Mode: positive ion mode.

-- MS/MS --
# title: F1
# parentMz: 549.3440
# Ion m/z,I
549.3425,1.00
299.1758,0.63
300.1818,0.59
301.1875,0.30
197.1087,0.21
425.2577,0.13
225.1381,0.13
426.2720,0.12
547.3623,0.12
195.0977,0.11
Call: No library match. Formula: undetermined. Retention time: 3.1 min.

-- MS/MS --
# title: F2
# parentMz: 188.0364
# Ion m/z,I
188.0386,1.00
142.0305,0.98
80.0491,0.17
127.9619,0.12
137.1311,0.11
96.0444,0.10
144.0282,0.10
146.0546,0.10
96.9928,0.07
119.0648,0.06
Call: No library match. Formula: undetermined. Neutral losses: CH2O2 to 142.0305. Fragments with one fitting formula: 80.0491 C5H6N+. Retention time: 0.9 min.

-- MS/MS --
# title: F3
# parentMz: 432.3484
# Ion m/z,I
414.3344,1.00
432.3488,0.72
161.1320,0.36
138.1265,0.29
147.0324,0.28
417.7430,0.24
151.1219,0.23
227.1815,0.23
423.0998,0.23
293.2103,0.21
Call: Tentative composition C27H46NO3+. Much of the strong signal is not assigned to this ion. Retention time: 3.1 min.

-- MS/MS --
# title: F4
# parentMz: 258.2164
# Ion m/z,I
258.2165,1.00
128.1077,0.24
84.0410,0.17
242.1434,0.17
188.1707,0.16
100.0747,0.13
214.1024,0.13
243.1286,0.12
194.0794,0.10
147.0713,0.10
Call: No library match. Formula: undetermined. Fragments with one fitting formula: 128.1077 C7H14NO+. Retention time: 0.6 min.

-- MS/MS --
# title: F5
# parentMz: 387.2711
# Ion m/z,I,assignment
205.1306,1.00,C10H18N2NaO+
206.1287,0.13,C11H16N3O+
213.0796,0.11,
205.0638,0.09,
141.0699,0.08,C11H9+
313.0751,0.08,
121.0904,0.07,
139.0777,0.07,
206.1486,0.07,
247.0914,0.07,
Call: Tentative composition C20H36N4NaO2+. This scan alone may not settle the call. Confidence 0.88. Retention time: 2.8 min.

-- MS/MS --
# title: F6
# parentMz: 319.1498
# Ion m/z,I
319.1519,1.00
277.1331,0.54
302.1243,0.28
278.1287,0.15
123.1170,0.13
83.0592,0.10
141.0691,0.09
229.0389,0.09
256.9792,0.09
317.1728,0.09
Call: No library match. Formula: undetermined. Neutral losses: NH3 to 302.1243. Fragments with one fitting formula: 141.0691 C11H9+, 123.1170 C9H15+. Retention time: 2.0 min.

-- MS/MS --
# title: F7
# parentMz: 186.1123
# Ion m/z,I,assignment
126.0904,1.00,C7H12NO+ (C2H4O2 lost)
186.1126,0.70,C9H16NO3+ (precursor)
83.0863,0.15,C6H11+
96.0806,0.11,C6H10N+ (C3H6O3 lost)
140.0369,0.07,
135.1265,0.07,
98.0996,0.06,
107.0830,0.06,
102.9761,0.06,
127.0936,0.05,
Call: Ion C9H16NO3+, likely [M+H]+ of C9H15NO3; structure open. This scan alone may not settle the call. Confidence 0.85. Retention time: 2.5 min.

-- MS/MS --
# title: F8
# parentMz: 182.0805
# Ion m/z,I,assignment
164.0704,1.00,C9H10NO2+ (H2O lost)
136.0745,0.41,C8H10NO+ (CH2O2 lost)
98.9740,0.12,
182.0819,0.12,C9H12NO3+ (precursor)
165.0800,0.10,
124.0555,0.08,
165.0629,0.08,
93.0678,0.07,
123.0688,0.07,
115.0095,0.06,
Call: Ion C9H12NO3+, likely [M+H]+ of C9H11NO3; structure open. This scan alone may not settle the call. Confidence 0.92. Retention time: 2.6 min.

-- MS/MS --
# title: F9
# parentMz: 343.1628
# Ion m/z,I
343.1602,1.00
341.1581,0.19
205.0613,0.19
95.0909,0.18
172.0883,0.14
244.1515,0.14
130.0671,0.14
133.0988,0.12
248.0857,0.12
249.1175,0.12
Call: Ion formula C17H24N2NaO4+; adduct and structure open. Another ion of the same compound would help confirm this. Retention time: 2.8 min.

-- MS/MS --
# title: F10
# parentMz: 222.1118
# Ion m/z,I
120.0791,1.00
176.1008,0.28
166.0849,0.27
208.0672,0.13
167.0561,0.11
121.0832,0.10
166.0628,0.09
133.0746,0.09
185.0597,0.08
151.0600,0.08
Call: Ion formula C12H16NO3+; adduct and structure open. This scan alone may not settle the call. Retention time: 2.7 min.

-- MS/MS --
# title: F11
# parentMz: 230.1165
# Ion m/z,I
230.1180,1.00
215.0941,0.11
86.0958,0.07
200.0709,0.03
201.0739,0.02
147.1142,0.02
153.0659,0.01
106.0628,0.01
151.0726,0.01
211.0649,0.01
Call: Ion formula C14H16NO2+; adduct and structure open. This scan alone may not settle the call. Retention time: 0.7 min.

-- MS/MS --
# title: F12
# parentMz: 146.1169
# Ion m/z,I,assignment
100.1119,1.00,C6H14N+ (CH2O2 lost)
146.1162,0.29,C7H16NO2+ (precursor)
101.1149,0.11,
76.0769,0.07,
141.0109,0.04,
106.0222,0.03,
86.0947,0.03,
Call: Ion formula C7H16NO2+; adduct and structure open. Class: Carboxylic acids and derivatives. This scan alone may not settle the call. Confidence 0.91. Retention time: 0.7 min.

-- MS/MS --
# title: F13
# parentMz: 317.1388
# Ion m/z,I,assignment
281.1180,1.00,C18H17O3+ (2 H2O lost)
282.1192,0.31,
133.0644,0.19,C9H9O+
187.0746,0.13,C12H11O2+
302.1077,0.11,
161.0604,0.10,C10H9O2+
301.1194,0.09,
205.0847,0.08,C12H13O3+
239.1086,0.08,
255.1109,0.08,
Call: Ion C18H21O5+, likely [M+H]+ of C18H20O5; structure open. This scan alone may not settle the call. Confidence 0.72. Retention time: 2.7 min.

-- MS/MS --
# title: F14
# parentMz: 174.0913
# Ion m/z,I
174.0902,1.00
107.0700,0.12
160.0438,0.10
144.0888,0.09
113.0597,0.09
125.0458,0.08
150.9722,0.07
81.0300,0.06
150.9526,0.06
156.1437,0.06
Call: Tentative composition C11H12NO+. This scan alone may not settle the call. Retention time: 0.7 min.

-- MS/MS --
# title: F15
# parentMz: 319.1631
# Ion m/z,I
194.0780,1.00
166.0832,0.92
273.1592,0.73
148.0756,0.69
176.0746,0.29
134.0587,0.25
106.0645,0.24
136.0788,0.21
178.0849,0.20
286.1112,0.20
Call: Tentative composition C17H23N2O4+. This scan alone may not settle the call. Much of the strong signal is not assigned to this ion. Retention time: 2.8 min.

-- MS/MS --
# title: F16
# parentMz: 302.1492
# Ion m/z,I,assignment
159.0893,1.00,
300.2637,0.82,
285.1219,0.78,C16H17N2O3+ (NH3 lost)
116.0700,0.51,C5H10NO2+
132.0806,0.29,C9H10N+
142.1229,0.22,C8H16NO+
277.2021,0.22,
284.0946,0.19,
144.0740,0.17,
150.0270,0.17,
Call: [M+H]+ of C16H19N3O3; a weak lead is trp-pro, NC(Cc1c[nH]c2ccccc12)C(=O)N1CCCC1C(=O)O or something close to it. Class: Carboxylic acids and derivatives. Confidence 0.67. Retention time: 2.4 min.
Structure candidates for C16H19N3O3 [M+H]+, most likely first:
trp-pro, NC(Cc1c[nH]c2ccccc12)C(=O)N1CCCC1C(=O)O: 67%
none of these: 33%

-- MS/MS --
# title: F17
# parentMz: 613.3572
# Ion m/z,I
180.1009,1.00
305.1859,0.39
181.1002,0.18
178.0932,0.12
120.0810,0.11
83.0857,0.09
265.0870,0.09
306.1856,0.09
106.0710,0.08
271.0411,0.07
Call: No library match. Formula: undetermined. Fragments with one fitting formula: 120.0810 C8H10N+, 83.0857 C6H11+. Retention time: 3.1 min.

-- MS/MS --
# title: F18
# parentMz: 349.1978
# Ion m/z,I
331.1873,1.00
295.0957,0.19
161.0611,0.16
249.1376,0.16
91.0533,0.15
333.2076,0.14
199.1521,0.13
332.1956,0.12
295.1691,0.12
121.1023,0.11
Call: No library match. Formula: undetermined. Neutral losses: H2O to 331.1873. Retention time: 2.7 min.

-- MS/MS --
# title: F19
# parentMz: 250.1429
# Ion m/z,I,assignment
166.0859,1.00,C9H12NO2+ (C5H8O lost)
120.0785,0.78,
121.0838,0.12,
232.1342,0.09,C14H18NO2+ (H2O lost)
175.0878,0.08,
210.0964,0.08,
233.1658,0.08,
85.0652,0.07,C5H9O+
250.1412,0.07,C14H20NO3+ (precursor)
81.0714,0.06,
Call: Ion formula C14H20NO3+; adduct and structure open. This scan alone may not settle the call. Confidence 0.94. Retention time: 3.0 min.

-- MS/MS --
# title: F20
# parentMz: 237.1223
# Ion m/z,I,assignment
166.0860,1.00,C9H12NO2+ (C3H5NO lost)
142.0483,0.98,
114.0529,0.35,
237.1213,0.31,C12H17N2O3+ (precursor)
120.0814,0.25,C8H10N+
164.0715,0.22,C9H10NO2+ (C3H7NO lost)
191.1187,0.18,C11H15N2O+ (CH2O2 lost)
170.0368,0.16,
210.1134,0.15,C11H16NO3+ (HCN lost)
129.0980,0.15,
Call: [M+H]+ of C12H16N2O3; a weak lead is Ala-phe, CC(N)C(=O)NC(Cc1ccccc1)C(=O)O or something close to it. Confidence 0.56. Retention time: 0.9 min.
Structure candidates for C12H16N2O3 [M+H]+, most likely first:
Ala-phe, CC(N)C(=O)NC(Cc1ccccc1)C(=O)O: 37%
beta-Ala-Phe, NCCC(=O)NC(Cc1ccccc1)C(=O)O: 5%
none of these: 58%

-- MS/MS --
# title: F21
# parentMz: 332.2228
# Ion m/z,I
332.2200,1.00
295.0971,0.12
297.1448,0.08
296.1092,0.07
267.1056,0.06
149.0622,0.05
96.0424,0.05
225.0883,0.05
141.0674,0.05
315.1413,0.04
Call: Tentative composition C20H30NO3+. Retention time: 2.7 min.

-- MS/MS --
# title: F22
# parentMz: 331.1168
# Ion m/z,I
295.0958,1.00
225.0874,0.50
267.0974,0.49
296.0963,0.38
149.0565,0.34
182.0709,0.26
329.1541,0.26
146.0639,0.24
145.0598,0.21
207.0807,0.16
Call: Tentative composition C18H19O6+. The call may need more than this one scan. Much of the strong signal is not assigned to this ion. Retention time: 2.7 min.

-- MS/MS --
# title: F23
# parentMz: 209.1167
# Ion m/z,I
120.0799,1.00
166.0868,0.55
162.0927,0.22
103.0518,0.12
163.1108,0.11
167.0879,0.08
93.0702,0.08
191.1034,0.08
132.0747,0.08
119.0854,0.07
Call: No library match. Formula: undetermined. Neutral losses: CH2O2 to 163.1108. Fragments with one fitting formula: 119.0854 C9H11+, 93.0702 C7H9+. Retention time: 2.5 min.

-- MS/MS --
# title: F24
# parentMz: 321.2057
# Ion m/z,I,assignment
257.1888,1.00,C18H25O+ (CH2O2 + H2O lost)
199.1483,0.23,C15H19+
117.0690,0.17,C9H9+
285.1882,0.17,
143.0822,0.14,
286.1868,0.14,
245.1540,0.13,C16H21O2+ (C3H8O2 lost)
240.1833,0.13,
258.1905,0.13,
303.1929,0.12,
Call: Ion C19H29O4+, likely [M+H]+ of C19H28O4; structure open. Confidence 0.87. Retention time: 3.0 min.

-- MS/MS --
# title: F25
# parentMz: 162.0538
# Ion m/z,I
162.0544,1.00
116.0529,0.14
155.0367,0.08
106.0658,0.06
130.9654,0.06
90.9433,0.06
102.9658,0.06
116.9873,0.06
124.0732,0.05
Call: Tentative composition C9H8NO2+. This scan alone may not settle the call. Retention time: 1.6 min.

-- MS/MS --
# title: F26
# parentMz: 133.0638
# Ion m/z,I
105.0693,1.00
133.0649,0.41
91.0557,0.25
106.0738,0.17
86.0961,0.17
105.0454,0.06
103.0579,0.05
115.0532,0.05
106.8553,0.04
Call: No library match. Formula: undetermined. Neutral losses: CO to 105.0693. Fragments with one fitting formula: 105.0693 C8H9+, 86.0961 C5H12N+. Retention time: 2.9 min.

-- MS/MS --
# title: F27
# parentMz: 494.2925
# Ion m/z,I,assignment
414.3369,1.00,C27H44NO2+ (SO3 lost)
396.3229,0.63,
494.2966,0.42,C27H44NO5S+ (precursor)
415.3424,0.16,
397.3268,0.09,
131.0856,0.07,C10H11+
111.0439,0.06,C6H7O2+
276.0891,0.05,C11H18NO5S+
123.0917,0.05,
492.3719,0.04,
Call: Ion C27H44NO5S+, likely [M+H]+ of C27H43NO5S; structure open. Confidence 0.75. Retention time: 2.9 min.

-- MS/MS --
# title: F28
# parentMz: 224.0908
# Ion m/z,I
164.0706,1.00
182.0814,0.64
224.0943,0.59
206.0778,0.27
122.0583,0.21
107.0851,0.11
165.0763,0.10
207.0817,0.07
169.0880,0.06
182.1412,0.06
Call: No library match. Tentative formulas, best first: C11H14NO4+ (score 0.81, explains 45%). The first would be C11H13NO4 as [M+H]+. Under C11H14NO4+: fragments: 182.0814 C9H12NO3+, 164.0706 C9H10NO2+, 107.0851 C8H11+. Retention time: 2.3 min.

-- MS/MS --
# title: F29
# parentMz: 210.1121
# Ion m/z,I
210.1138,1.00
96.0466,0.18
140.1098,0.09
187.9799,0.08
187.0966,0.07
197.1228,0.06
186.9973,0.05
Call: Tentative composition C11H16NO3+. Retention time: 1.4 min.

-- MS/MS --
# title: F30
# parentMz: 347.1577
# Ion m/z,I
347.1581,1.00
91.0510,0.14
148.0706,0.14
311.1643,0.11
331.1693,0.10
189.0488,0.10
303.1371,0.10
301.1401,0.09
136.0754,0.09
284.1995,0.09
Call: Tentative composition C16H24N2NaO5+. Another ion of the same compound would help confirm this. Retention time: 2.6 min.
